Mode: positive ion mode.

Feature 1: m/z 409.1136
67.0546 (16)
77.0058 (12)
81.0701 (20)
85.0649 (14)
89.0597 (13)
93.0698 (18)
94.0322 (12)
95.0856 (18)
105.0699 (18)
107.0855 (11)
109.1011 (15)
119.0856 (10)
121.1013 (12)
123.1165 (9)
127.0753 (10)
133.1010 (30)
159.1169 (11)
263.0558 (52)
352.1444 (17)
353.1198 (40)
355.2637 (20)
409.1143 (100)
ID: Neutral losses: C6H10O4 to 263.0558. By mass alone: 159.1169 C12H15+, 123.1165 C9H15+, 119.0856 C9H11+, 109.1011 C8H13+, 107.0855 C8H11+, 105.0699 C8H9+, 95.0856 C7H11+, 93.0698 C7H9+, 89.0597 C4H9O2+, 81.0701 C6H9+, 67.0546 C5H7+. No confident formula. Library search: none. Retention 261 s.

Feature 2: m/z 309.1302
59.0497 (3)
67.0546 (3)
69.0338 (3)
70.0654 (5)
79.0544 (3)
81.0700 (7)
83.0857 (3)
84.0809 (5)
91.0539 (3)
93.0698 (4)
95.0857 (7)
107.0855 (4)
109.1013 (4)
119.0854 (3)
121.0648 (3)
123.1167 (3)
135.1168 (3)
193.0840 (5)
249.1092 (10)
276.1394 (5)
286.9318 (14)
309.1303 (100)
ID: Neutral losses: C2H4O2 to 249.1092. By mass alone: 135.1168 C10H15+, 123.1167 C9H15+, 119.0854 C9H11+, 109.1013 C8H13+, 107.0855 C8H11+, 95.0857 C7H11+, 93.0698 C7H9+, 91.0539 C7H7+, 84.0809 C5H10N+, 83.0857 C6H11+, 81.0700 C6H9+, 79.0544 C6H7+, 70.0654 C4H8N+, 69.0338 C4H5O+, 67.0546 C5H7+, 59.0497 C3H7O+. No confident formula. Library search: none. Retention 261 s.

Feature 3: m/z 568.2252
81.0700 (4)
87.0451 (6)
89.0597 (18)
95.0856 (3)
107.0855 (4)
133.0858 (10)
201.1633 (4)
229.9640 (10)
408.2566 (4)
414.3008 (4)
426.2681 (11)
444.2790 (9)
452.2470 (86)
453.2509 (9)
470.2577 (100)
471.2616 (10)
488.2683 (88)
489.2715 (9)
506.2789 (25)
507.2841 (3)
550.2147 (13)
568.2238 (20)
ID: Neutral losses: H2O to 550.2147, SO3 to 488.2683. By mass alone: 89.0597 C4H9O2+. No confident formula. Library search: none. Retention 262 s.

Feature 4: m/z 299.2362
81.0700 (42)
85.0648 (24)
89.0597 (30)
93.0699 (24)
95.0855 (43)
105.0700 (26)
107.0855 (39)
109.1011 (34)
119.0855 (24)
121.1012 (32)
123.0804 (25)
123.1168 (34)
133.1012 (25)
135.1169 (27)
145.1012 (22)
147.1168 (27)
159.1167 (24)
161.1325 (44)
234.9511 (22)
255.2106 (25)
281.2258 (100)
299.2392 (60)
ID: Neutral losses: H2O to 281.2258. By mass alone: 161.1325 C12H17+, 159.1167 C12H15+, 147.1168 C11H15+, 145.1012 C11H13+, 135.1169 C10H15+, 123.1168 C9H15+, 119.0855 C9H11+, 109.1011 C8H13+, 107.0855 C8H11+, 105.0700 C8H9+, 95.0855 C7H11+, 93.0699 C7H9+, 89.0597 C4H9O2+, 81.0700 C6H9+. No confident formula. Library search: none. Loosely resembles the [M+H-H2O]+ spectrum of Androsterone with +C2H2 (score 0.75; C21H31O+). Retention 262 s.

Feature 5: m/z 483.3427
73.0287 (24) C3H5O2+
76.0395 (49) C2H6NO2+
81.0699 (18) C6H9+
87.0440 (17) C4H7O2+
89.0597 (62)
95.0854 (12) C7H11+
105.0698 (20) C8H9+
107.0855 (15) C8H11+
133.0860 (29)
133.1008 (12)
145.1013 (19) C11H13+
147.1165 (14) C11H15+
159.1170 (20) C12H15+
161.1325 (21) C12H17+
173.1323 (13) C13H17+
319.2409 (24) C24H31+
337.2523 (51) C24H33O+
355.2614 (25) C24H35O2+
363.1772 (15)
412.2848 (33) C26H38NO3+
423.1960 (16)
430.2951 (100) C26H40NO4+
ID: Likely glycohyocholic acid, CC(CCC(=O)NCC(=O)O)C1CCC2C3C(O)C(O)C4CC(O)CCC4(C)C3CCC12C or a close isomer (C26H43NO6, [M+NH4]+). Class: Steroids and steroid derivatives. Retention 263 s.
Ranked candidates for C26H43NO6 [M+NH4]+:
glycohyocholic acid, CC(CCC(=O)NCC(=O)O)C1CCC2C3C(O)C(O)C4CC(O)CCC4(C)C3CCC12C, p=41%
CC(CCC(=O)NCC(=O)O)C1CCC2C3(O)CCC4CC(O)CCC4(C)C3CC(O)C12C, p=6%
CC(CCC(=O)NCC(=O)O)C1CCC2C3CC(O)C4(O)CC(O)CCC4(C)C3CCC12C, p=5%
something else, p=48%

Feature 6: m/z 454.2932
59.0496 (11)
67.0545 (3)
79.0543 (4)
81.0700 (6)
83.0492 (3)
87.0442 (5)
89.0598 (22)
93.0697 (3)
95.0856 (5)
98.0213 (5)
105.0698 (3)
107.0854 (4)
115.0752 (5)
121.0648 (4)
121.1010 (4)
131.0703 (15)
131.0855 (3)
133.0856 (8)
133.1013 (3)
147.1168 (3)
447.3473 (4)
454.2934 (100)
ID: By mass alone: 147.1168 C11H15+, 131.0855 C10H11+, 107.0854 C8H11+, 105.0698 C8H9+, 95.0856 C7H11+, 93.0697 C7H9+, 89.0598 C4H9O2+, 87.0442 C4H7O2+, 81.0700 C6H9+, 79.0543 C6H7+, 67.0545 C5H7+, 59.0496 C3H7O+. Ranked ion formulas (unconfirmed): C21H45NO7P+ (score 0.41, explains 91%). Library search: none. Retention 263 s.

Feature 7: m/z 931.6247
67.0545 (19) C5H7+
79.0544 (56) C6H7+
81.0336 (100) C5H5O+
81.0700 (29) C6H9+
83.0492 (47) C5H7O+
89.0598 (25)
91.0542 (37) C7H7+
93.0698 (31) C7H9+
95.0491 (42) C6H7O+
95.0855 (22) C7H11+
97.0648 (19) C6H9O+
105.0698 (37) C8H9+
107.0491 (22) C7H7O+
107.0855 (17) C8H11+
109.0647 (16) C7H9O+
117.0698 (19) C9H9+
119.0855 (22) C9H11+
123.0805 (19) C8H11O+
125.0597 (16) C7H9O2+
129.0699 (18) C10H9+
131.0855 (37) C10H11+
157.1012 (15) C12H13+
ID: Best ion formula, uncertain: C52H87N2O12+. Retention 263 s.
Ranked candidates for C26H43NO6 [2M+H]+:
glycocholic acid, CC(CCC(=O)NCC(=O)O)C1CCC2C3C(O)CC4CC(O)CCC4(C)C3CC(O)C12C, p=8%
glycohyocholic acid, CC(CCC(=O)NCC(=O)O)C1CCC2C3C(O)C(O)C4CC(O)CCC4(C)C3CCC12C, p=5%
something else, p=87%

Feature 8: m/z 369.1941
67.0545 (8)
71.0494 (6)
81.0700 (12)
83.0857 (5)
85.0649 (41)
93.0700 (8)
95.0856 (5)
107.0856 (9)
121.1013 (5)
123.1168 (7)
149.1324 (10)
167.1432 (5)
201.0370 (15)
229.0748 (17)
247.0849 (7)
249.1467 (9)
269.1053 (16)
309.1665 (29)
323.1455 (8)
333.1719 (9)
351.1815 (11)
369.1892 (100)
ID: Neutral losses: 2 H2O to 333.1719. By mass alone: 149.1324 C11H17+, 123.1168 C9H15+, 107.0856 C8H11+, 95.0856 C7H11+, 93.0700 C7H9+, 83.0857 C6H11+, 81.0700 C6H9+, 71.0494 C4H7O+, 67.0545 C5H7+. No confident formula. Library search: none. Retention 266 s.

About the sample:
Organism or sample type: Homo sapiens
Acquired on: Q Exactive
Study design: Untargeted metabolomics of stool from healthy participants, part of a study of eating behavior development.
Clinical group: healthy
Extract: ethanol-water (9:1)
Material: stool
Method: C18 RP-UHPLC, Q Exactive, positive mode
Dataset: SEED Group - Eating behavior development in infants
